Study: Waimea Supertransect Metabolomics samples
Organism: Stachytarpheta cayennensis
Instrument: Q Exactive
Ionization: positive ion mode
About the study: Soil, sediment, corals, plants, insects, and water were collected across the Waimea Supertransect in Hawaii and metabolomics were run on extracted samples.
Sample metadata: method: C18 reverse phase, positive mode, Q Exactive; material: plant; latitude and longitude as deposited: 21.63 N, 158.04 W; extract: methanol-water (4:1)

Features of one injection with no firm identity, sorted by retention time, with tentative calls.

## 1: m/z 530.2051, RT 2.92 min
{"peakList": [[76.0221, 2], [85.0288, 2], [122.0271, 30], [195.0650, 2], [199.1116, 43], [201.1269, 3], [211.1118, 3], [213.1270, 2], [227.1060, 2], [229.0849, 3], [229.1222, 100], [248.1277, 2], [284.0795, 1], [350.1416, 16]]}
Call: Likely formula C24H35NO10S ([M+H]+, ion C24H36NO10S+). Class: Organooxygen compounds.
Peak formulas, by exact mass: 122.0271 C3H8NO2S+; 199.1116 C14H15O+; 229.1222 C15H17O2+

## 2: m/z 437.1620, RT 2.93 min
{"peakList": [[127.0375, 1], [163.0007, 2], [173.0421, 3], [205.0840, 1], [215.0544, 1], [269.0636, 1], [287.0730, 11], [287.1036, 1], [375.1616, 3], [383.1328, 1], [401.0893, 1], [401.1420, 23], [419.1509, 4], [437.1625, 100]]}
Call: Tentative composition C16H30NaO12+. This ion alone may not settle the call.
Peak formulas, by exact mass: 127.0375 C4H8NaO3+; 173.0421 C5H10NaO5+; 437.1625 precursor

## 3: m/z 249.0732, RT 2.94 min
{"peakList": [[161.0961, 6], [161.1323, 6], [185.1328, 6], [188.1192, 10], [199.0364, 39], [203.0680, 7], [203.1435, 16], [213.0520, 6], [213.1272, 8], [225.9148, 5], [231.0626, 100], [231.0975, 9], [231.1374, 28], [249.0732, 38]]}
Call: [M+Na]+ of C11H14O5; best candidate, uncertain: Genipin, COC(=O)C1=COC(O)C2C(CO)=CCC12.
Peak formulas, by exact mass: 203.0680 C10H12NaO3+ (CH2O2 lost); 231.0626 C11H12NaO4+ (H2O lost); 249.0732 precursor
Candidates for C11H14O5 [M+Na]+, with the chance of each: Genipin, COC(=O)C1=COC(O)C2C(CO)=CCC12, p=0.57; COC(=O)C1=C2CCC(C)=C2C(O)OC1O, p=0.05; none of these, p=0.38

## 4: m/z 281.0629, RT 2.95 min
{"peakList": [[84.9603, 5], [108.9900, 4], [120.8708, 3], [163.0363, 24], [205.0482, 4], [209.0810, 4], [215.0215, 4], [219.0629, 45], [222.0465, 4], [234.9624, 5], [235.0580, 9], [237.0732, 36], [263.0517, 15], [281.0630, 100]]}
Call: Likely formula C11H14O7 ([M+Na]+, ion C11H14NaO7+).
Peak formulas, by exact mass: 108.9900 C3H2NaO3+; 163.0363 C7H8NaO3+; 205.0482 C9H10NaO4+ (C2H4O3 lost); 219.0629 C10H12NaO4+ (CH2O3 lost); 235.0580 C10H12NaO5+ (CH2O2 lost); 237.0732 C10H14NaO5+ (CO2 lost); 281.0630 precursor

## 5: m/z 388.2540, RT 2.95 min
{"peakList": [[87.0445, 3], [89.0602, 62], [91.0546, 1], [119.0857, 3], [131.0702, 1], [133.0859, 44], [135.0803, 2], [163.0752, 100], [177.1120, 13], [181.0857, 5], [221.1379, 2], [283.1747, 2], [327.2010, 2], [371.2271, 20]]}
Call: [M+NH4]+ of C16H34O9; best candidate, uncertain: Octaethylene glycol, OCCOCCOCCOCCOCCOCCOCCOCCO. Class: Organooxygen compounds.
Peak formulas, by exact mass: 89.0602 C4H9O2+; 133.0859 C6H13O3+; 163.0752 C10H11O2+; 177.1120 C8H17O4+; 181.0857 C10H13O3+; 371.2271 C16H35O9+ (NH3 lost)
Candidates for C16H34O9 [M+NH4]+, with the chance of each: Octaethylene glycol, OCCOCCOCCOCCOCCOCCOCCOCCO, p=0.65; none of these, p=0.35

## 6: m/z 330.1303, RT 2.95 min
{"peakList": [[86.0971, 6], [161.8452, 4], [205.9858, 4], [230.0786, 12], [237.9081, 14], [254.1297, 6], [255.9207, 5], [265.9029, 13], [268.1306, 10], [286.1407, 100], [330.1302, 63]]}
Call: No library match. Formula: undetermined. Precursor loses CO2 to 286.1407. Fragments with one fitting formula: 86.0971 C5H12N+.

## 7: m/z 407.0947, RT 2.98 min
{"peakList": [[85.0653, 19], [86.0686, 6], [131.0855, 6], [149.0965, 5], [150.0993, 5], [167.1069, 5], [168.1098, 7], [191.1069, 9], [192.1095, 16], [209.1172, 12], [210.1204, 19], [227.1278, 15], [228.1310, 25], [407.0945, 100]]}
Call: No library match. Formula: undetermined. Fragments with one fitting formula: 149.0965 C10H13O+, 131.0855 C10H11+, 85.0653 C5H9O+.

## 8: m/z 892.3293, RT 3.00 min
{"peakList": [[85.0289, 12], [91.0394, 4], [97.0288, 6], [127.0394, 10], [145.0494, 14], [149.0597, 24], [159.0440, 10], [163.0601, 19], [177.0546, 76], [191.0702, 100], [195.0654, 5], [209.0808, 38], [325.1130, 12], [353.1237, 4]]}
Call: Likely formula C35H54O25 ([M+NH4]+, ion C35H58NO25+).
Peak formulas, by exact mass: 85.0289 C4H5O2+; 97.0288 C5H5O2+; 127.0394 C6H7O3+; 145.0494 C6H9O4+; 149.0597 C9H9O2+; 159.0440 C10H7O2+; 163.0601 C6H11O5+; 177.0546 C10H9O3+; 191.0702 C11H11O3+; 195.0654 C10H11O4+; 209.0808 C11H13O4+; 325.1130 C12H21O10+

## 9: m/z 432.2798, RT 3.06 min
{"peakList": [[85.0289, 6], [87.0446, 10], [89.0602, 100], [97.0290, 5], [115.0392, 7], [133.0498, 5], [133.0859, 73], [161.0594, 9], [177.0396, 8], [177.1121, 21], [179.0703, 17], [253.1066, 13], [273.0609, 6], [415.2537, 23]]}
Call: Likely Nonaethylene glycol, OCCOCCOCCOCCOCCOCCOCCOCCOCCO (C18H38O10, [M+NH4]+). Class: Organooxygen compounds.
Peak formulas, by exact mass: 85.0289 C4H5O2+; 87.0446 C4H7O2+; 89.0602 C4H9O2+; 97.0290 C5H5O2+; 115.0392 C5H7O3+; 133.0498 C5H9O4+; 133.0859 C6H13O3+; 161.0594 C10H9O2+; 177.0396 C6H9O6+; 177.1121 C8H17O4+; 179.0703 C10H11O3+; 415.2537 C18H39O10+ (NH3 lost)
Candidates for C18H38O10 [M+NH4]+, with the chance of each: Nonaethylene glycol, OCCOCCOCCOCCOCCOCCOCCOCCOCCO, p=0.85; none of these, p=0.15

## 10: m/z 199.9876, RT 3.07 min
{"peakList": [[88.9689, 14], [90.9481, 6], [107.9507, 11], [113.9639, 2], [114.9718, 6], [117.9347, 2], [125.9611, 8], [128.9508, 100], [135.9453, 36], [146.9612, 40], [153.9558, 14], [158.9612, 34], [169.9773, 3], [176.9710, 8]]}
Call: Likely inorganic or metal-containing ion.

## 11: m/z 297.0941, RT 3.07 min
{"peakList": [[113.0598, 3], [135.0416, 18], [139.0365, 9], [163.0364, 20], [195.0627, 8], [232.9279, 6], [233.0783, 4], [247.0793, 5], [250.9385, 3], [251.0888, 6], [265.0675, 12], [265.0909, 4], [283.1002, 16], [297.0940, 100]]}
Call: Likely formula C12H18O7 ([M+Na]+, ion C12H18NaO7+).
Peak formulas, by exact mass: 113.0598 C6H9O2+; 135.0416 C6H8NaO2+; 139.0365 C5H8NaO3+; 163.0364 C7H8NaO3+; 195.0627 C8H12NaO4+; 233.0783 C11H14NaO4+ (CH2O2 + H2O lost); 247.0793 C8H16NaO7+ (C4H2 lost); 251.0888 C11H16NaO5+ (CH2O2 lost); 297.0940 precursor
Candidates for C12H18O7 [M+Na]+, with the chance of each: COC(=O)C1C(OC)OC(O)C2C(C)OC(=O)CC12, p=0.10; none of these, p=0.90

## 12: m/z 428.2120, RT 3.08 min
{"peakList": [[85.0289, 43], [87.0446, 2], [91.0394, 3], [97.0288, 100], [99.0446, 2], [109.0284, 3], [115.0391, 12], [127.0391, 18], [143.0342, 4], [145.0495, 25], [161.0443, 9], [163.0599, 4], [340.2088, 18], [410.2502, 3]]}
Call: Tentative composition C17H34NO11+.
Peak formulas, by exact mass: 85.0289 C4H5O2+; 97.0288 C5H5O2+; 115.0391 C5H7O3+; 127.0391 C6H7O3+; 145.0495 C6H9O4+; 161.0443 C6H9O5+

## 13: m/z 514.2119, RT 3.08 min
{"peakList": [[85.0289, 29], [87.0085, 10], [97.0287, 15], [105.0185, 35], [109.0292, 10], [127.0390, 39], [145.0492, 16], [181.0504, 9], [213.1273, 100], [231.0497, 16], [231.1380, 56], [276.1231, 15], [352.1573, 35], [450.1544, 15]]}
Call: Likely formula C24H35NO9S ([M+H]+, ion C24H36NO9S+). This scan alone may not settle the call.
Peak formulas, by exact mass: 85.0289 C4H5O2+; 87.0085 C3H3O3+; 97.0287 C5H5O2+; 105.0185 C3H5O4+; 109.0292 C6H5O2+; 127.0390 C6H7O3+; 145.0492 C6H9O4+; 181.0504 C9H9O4+; 213.1273 C15H17O+; 231.0497 C9H11O7+; 231.1380 C15H19O2+; 276.1231 C15H18NO4+; 352.1573 C18H26NO4S+

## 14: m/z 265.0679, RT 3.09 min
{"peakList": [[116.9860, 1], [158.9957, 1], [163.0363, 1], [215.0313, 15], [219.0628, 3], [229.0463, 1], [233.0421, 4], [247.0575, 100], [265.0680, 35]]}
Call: Tentative composition C11H14NaO6+.
Peak formulas, by exact mass: 233.0421 C10H10NaO5+ (CH4O lost); 247.0575 C11H12NaO5+ (H2O lost); 265.0680 precursor
Candidates for C11H14O6 [M+Na]+, with the chance of each: COC(=O)C1=COC(O)C2C(CO)=CCC12O (in silico), p=0.11; COC(=O)C1=COC(O)=C2C(C)(O)CCC12O, p=0.06; COC(=O)C1=COC(O)C2C(C)=CC(O)C12O, p=0.06; COC(=O)C1=COC(O)C2C1C=CC2(O)CO, p=0.05; none of these, p=0.72

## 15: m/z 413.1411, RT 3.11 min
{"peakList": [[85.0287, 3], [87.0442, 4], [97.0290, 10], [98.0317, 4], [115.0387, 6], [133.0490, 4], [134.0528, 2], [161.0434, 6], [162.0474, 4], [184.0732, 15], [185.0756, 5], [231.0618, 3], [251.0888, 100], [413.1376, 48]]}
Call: Likely formula C17H26O10 ([M+Na]+, ion C17H26NaO10+).
Peak formulas, by exact mass: 97.0290 C5H5O2+; 115.0387 C5H7O3+; 161.0434 C4H10NaO5+; 184.0732 C9H12O4+•; 251.0888 C11H16NaO5+

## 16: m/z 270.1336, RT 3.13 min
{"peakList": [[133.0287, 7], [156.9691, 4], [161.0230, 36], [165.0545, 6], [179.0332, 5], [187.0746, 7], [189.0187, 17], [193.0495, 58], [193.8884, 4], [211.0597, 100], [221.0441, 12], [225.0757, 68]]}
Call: Tentative composition C13H20NO5+.
Peak formulas, by exact mass: 133.0287 C8H5O2+; 165.0545 C9H9O3+; 193.0495 C10H9O4+ (C3H11NO lost); 211.0597 C10H11O5+ (C3H9N lost); 225.0757 C11H13O5+ (C2H7N lost)

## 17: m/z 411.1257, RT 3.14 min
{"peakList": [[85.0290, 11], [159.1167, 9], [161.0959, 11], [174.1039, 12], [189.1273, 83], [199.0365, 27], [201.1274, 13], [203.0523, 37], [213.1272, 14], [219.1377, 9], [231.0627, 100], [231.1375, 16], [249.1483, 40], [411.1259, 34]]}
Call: Likely formula C17H24O10 ([M+Na]+, ion C17H24NaO10+).
Peak formulas, by exact mass: 85.0290 C4H5O2+; 159.1167 C12H15+; 161.0959 C11H13O+; 174.1039 C12H14O+•; 189.1273 C13H17O+; 199.0365 C10H8NaO3+; 201.1274 C14H17O+; 203.0523 C6H12NaO6+; 213.1272 C15H17O+; 219.1377 C14H19O2+; 231.0627 C11H12NaO4+; 249.1483 C15H21O3+; 411.1259 precursor

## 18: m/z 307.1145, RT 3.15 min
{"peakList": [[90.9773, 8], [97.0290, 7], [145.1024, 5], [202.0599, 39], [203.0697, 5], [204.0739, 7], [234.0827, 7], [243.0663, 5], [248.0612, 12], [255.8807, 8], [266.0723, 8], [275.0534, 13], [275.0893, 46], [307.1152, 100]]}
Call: Tentative composition C14H20NaO6+.
Peak formulas, by exact mass: 97.0290 C5H5O2+; 145.1024 C11H13+; 202.0599 C10H11NaO3+•; 203.0697 C12H11O3+; 275.0893 C13H16NaO5+ (CH4O lost); 307.1152 precursor

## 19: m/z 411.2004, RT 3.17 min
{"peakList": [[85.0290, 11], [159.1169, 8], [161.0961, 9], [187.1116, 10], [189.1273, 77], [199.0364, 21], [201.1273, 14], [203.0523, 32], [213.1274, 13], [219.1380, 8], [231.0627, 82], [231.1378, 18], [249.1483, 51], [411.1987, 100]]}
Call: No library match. Formula: undetermined. Precursor loses C6H10O5 to 249.1483, C6H12O6 to 231.1378. Fragments with one fitting formula: 161.0961 C11H13O+, 159.1169 C12H15+, 85.0290 C4H5O2+.

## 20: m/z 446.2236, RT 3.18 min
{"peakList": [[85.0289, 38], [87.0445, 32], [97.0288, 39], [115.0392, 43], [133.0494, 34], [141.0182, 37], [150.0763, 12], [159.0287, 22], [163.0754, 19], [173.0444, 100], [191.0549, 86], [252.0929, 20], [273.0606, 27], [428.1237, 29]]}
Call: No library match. Formula: undetermined. Fragments with one fitting formula: 150.0763 C5H12NO4+, 115.0392 C5H7O3+, 97.0288 C5H5O2+, 87.0445 C4H7O2+, 85.0289 C4H5O2+.

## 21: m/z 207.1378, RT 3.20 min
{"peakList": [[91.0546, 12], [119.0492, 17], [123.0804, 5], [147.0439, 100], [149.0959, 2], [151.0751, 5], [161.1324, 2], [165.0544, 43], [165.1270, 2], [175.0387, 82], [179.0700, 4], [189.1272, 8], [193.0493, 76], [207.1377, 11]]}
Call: Composition C13H19O2+; not identified further. This ion alone may not settle the call. Much of the strong signal is not assigned to this ion.

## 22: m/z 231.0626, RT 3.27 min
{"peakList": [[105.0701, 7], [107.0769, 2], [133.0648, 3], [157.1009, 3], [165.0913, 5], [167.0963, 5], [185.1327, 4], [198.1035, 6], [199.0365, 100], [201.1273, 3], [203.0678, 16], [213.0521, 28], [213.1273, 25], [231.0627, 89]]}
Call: Tentative composition C11H12NaO4+.
Peak formulas, by exact mass: 105.0701 C8H9+; 199.0365 C10H8NaO3+ (CH4O lost); 203.0678 C10H12NaO3+ (CO lost); 213.0521 C11H10NaO3+ (H2O lost); 231.0627 precursor

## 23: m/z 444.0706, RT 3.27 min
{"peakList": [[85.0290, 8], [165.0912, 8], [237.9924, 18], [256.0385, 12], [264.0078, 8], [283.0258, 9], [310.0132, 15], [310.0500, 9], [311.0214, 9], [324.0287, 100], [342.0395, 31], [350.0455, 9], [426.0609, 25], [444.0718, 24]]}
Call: Reads as iron adduct ion (FeC17H24O10+).

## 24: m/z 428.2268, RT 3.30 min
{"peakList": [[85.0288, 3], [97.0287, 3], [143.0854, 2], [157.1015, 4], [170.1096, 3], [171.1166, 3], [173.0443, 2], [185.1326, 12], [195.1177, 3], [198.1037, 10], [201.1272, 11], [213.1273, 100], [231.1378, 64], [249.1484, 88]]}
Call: [M+NH4]+ of C21H30O8; a weak lead is Pteroside D, Cc1cc2c(c(C)c1CCOC1OC(CO)C(O)C(O)C1O)C(=O)C(C)(C)C2O or something close to it.
Peak formulas, by exact mass: 185.1326 C14H17+; 198.1037 C14H14O+•; 201.1272 C14H17O+; 213.1273 C15H17O+; 231.1378 C15H19O2+; 249.1484 C15H21O3+
Candidates for C21H30O8 [M+NH4]+, with the chance of each: Pteroside D, Cc1cc2c(c(C)c1CCOC1OC(CO)C(O)C(O)C1O)C(=O)C(C)(C)C2O, p=0.31; Pteroside A, Cc1cc2c(c(C)c1CCOC1OC(CO)C(O)C(O)C1O)C(=O)C(C)(CO)C2, p=0.24; Cc1cc2c(c(CO)c1CCOC1OC(CO)C(O)C(O)C1O)C(=O)C(C)C2C, p=0.04; none of these, p=0.41

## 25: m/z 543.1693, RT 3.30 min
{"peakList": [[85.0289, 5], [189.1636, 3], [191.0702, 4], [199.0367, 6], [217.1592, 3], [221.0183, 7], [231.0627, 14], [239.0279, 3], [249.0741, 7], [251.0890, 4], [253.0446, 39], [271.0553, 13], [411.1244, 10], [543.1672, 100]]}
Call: Tentative composition C22H32NaO14+. This ion alone may not settle the call.

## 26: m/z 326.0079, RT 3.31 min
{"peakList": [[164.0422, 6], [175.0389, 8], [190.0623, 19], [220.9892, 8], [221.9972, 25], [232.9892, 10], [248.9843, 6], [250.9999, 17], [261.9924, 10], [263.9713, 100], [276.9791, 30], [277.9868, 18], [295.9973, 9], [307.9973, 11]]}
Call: Likely metal adduct ion.

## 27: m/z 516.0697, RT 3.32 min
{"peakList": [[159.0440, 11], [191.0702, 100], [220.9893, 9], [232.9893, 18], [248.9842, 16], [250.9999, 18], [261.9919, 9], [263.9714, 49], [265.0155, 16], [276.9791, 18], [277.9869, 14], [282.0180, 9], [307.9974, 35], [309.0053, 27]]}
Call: Likely metal adduct ion.

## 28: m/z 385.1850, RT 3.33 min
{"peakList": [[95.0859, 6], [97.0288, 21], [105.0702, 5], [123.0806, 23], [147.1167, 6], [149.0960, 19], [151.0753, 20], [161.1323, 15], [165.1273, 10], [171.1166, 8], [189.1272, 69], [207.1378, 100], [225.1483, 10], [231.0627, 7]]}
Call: Likely formula C19H28O8 ([M+H]+, ion C19H29O8+).
Peak formulas, by exact mass: 95.0859 C7H11+; 97.0288 C5H5O2+; 105.0702 C8H9+; 123.0806 C8H11O+; 147.1167 C11H15+; 149.0960 C10H13O+; 151.0753 C9H11O2+; 161.1323 C12H17+; 165.1273 C11H17O+; 171.1166 C13H15+; 189.1272 C13H17O+; 207.1378 C13H19O2+; 225.1483 C13H21O3+

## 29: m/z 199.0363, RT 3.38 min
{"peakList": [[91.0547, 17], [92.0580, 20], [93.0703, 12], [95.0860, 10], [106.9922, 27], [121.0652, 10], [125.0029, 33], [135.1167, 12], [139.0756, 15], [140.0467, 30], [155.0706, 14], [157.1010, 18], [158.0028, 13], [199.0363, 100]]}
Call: Composition C10H8NaO3+; not identified further. This ion alone may not settle the call.
